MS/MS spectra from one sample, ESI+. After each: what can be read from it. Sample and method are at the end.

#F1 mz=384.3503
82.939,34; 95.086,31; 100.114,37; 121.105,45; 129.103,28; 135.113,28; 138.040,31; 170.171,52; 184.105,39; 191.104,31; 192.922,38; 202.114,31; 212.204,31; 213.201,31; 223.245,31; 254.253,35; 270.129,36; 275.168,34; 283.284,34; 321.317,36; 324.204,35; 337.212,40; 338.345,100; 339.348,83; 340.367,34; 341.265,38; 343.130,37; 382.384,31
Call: Best ion formula, uncertain: C23H46NO3+. Some main peaks are unassigned, so the spectrum may be mixed. It comes off at 9.0 min.

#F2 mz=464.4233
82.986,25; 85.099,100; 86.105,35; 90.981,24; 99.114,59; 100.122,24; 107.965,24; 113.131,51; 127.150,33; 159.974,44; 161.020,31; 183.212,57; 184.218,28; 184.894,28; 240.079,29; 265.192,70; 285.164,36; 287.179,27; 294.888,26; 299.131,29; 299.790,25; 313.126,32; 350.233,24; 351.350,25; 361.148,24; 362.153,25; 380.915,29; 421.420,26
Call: Neutral losses: HNCO to 421.420. Small ions: 127.150 C9H19+. It comes off at 9.8 min.

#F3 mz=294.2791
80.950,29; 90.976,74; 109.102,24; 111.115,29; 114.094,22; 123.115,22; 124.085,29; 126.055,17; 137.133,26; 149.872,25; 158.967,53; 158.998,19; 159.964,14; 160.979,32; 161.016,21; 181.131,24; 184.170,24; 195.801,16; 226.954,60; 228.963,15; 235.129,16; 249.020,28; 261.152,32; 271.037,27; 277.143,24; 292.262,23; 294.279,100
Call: Small ions: 137.133 C10H17+, 109.102 C8H13+. It comes off at 9.8 min.

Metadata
Acquired on: maXis
Run type: blank
Method: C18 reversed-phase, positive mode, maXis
Dataset: Skin of the Hadza - C18-LC-MS/MS Positive Polarity
Keywords: food, honey, plants, environment
